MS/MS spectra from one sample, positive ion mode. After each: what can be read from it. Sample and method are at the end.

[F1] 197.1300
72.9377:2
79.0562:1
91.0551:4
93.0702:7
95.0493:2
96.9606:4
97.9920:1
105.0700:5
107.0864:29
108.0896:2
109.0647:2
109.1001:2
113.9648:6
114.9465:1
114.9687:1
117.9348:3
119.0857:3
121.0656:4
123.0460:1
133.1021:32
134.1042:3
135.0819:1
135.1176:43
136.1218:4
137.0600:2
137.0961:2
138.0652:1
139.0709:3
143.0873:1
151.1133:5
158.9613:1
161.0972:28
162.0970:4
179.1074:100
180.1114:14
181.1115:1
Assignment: Tentative composition C10H17N2O2+. Observed at 199 s.

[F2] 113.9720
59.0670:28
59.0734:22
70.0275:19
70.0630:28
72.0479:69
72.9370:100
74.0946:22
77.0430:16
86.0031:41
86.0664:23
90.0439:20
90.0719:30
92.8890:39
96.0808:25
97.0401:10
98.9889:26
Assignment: Reads as inorganic or metal-containing ion. This scan alone may not settle the call. Observed at 111 s.

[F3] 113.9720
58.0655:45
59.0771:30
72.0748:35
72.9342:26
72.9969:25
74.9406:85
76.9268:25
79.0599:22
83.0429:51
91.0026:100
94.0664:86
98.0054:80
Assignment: Reads as inorganic or metal-containing ion. This scan alone may not settle the call. Observed at 259 s.

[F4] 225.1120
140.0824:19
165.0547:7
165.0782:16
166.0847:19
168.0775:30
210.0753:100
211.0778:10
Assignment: Tentative composition C12H17O4+. This scan alone may not settle the call. Observed at 187 s.

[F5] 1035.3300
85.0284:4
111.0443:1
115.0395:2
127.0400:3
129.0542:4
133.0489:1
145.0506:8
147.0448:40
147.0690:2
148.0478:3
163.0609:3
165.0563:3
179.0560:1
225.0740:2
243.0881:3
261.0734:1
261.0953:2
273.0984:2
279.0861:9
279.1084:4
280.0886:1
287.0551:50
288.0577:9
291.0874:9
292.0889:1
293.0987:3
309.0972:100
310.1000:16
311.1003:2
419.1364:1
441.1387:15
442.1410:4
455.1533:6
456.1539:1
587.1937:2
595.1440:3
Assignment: Tentative composition C48H59O25+. Observed at 219 s.
Annotated peaks: 85.0284 C4H5O2+ | 145.0506 C6H9O4+ | 147.0448 C9H7O2+ | 279.0861 C14H15O6+ | 287.0551 C15H11O6+ | 291.0874 C15H15O6+ | 309.0972 C15H17O7+ | 441.1387 C20H25O11+

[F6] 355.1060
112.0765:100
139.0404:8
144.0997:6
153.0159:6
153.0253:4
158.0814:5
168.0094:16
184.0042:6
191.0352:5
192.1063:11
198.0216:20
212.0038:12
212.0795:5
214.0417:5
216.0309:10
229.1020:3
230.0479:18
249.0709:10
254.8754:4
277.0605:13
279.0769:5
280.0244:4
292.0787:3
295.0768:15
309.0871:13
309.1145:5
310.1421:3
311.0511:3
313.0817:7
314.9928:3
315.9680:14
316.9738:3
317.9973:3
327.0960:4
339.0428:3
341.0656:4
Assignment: Tentative composition C16H19O9+. This scan alone may not settle the call. Some main peaks are unassigned, so the spectrum may be mixed. Observed at 127 s.

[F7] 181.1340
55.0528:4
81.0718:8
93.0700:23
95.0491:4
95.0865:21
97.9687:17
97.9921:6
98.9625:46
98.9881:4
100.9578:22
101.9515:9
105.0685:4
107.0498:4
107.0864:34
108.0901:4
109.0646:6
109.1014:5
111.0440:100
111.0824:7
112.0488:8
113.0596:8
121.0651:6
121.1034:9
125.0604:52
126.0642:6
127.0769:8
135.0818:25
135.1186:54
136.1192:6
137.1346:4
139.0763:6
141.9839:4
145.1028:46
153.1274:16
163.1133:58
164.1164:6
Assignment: Tentative composition C10H17N2O+. This ion alone may not settle the call. Some main peaks are unassigned, so the spectrum may be mixed. Observed at 317 s.

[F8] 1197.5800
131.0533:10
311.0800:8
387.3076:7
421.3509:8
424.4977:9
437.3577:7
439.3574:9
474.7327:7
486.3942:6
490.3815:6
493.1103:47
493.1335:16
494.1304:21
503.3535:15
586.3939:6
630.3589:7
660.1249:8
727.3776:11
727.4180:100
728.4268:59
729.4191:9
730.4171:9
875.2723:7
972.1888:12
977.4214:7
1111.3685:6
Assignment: Ion C61H90NaO22+, likely [M+Na]+ of C61H90O22; structure open. This ion alone may not settle the call. Observed at 371 s.
Annotated peaks: 421.3509 C23H49O6+ | 437.3577 C25H50NaO4+ | 977.4214 C50H66NaO18+

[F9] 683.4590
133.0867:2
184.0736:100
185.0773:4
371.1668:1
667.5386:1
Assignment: Reads as siloxane background ion. This scan alone may not settle the call. Observed at 502 s.

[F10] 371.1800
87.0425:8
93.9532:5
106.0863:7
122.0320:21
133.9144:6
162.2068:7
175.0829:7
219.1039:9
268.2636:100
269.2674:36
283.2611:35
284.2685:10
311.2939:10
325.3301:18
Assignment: Reads as siloxane background ion. This scan alone may not settle the call. Observed at 519 s.

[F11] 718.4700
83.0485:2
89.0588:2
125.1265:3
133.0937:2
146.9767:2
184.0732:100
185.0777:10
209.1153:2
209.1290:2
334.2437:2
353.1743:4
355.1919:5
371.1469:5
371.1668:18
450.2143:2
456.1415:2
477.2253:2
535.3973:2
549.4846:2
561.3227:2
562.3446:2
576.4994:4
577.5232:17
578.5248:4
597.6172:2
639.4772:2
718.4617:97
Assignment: A weak lead: PS 31:2, C37H68NO10P, [M+H]+. Observed at 516 s.
Annotated peaks: 184.0732 C5H15NO4P+ | 355.1919 C22H27O4+ | 718.4617 C37H69NO10P+ precursor

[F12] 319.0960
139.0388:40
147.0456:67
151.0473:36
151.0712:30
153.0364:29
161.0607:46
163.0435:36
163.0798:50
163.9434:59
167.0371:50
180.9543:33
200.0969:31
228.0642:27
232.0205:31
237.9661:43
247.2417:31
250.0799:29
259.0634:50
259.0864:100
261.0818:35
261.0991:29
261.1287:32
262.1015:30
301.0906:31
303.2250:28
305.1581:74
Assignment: Tentative composition C20H15O4+. This scan alone may not settle the call. Observed at 218 s.

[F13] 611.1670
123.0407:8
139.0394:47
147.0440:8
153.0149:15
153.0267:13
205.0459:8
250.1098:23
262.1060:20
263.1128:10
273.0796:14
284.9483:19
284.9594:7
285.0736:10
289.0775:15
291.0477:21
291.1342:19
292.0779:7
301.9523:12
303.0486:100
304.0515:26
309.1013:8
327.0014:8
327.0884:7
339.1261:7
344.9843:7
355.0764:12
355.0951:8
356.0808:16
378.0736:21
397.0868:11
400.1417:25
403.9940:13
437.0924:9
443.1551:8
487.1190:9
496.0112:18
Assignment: The ion is C27H31O16+. This scan alone may not settle the call. Observed at 174 s.
Annotated peaks: 139.0394 C7H7O3+ | 147.0440 C9H7O2+ | 263.1128 C11H19O7+ | 273.0796 C8H17O10+ | 284.9594 C2H5O16+ | 285.0736 C16H13O5+ | 289.0775 C8H17O11+ | 291.0477 C14H11O7+ | 303.0486 C15H11O7+ | 327.0884 C18H15O6+ | 339.1261 C13H23O10+ | 437.0924 C16H21O14+ | 443.1551 C20H27O11+ | 487.1190 C24H23O11+

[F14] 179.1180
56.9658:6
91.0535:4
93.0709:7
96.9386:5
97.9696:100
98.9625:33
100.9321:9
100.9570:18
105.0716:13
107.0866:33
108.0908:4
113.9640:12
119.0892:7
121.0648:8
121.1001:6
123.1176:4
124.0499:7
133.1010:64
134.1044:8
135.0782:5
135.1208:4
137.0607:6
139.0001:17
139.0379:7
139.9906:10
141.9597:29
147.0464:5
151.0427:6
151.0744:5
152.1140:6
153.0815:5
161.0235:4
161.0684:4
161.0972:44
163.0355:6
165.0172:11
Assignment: Tentative composition C10H15N2O+. Observed at 199 s.

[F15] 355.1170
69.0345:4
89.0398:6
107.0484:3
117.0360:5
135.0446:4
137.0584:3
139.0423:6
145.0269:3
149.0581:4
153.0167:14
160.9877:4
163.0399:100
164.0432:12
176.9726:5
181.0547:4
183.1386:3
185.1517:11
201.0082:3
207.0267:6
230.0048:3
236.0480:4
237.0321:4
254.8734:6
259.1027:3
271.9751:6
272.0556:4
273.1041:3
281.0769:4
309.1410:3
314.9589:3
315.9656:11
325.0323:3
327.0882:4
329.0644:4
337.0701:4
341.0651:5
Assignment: Tentative composition C20H19O6+. Observed at 123 s.
Annotated peaks: 89.0398 C7H5+ | 153.0167 C7H5O4+ | 163.0399 C9H7O3+ | 327.0882 C18H15O6+ (C2H4 lost)

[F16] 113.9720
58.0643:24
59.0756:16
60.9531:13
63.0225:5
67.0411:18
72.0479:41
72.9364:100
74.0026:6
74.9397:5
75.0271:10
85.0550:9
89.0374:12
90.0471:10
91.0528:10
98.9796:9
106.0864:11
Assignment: Reads as inorganic or metal-containing ion. This scan alone may not settle the call. Observed at 83 s.

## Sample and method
Organism or sample type: Camellia sinensis
This injection: material: green tea
Study: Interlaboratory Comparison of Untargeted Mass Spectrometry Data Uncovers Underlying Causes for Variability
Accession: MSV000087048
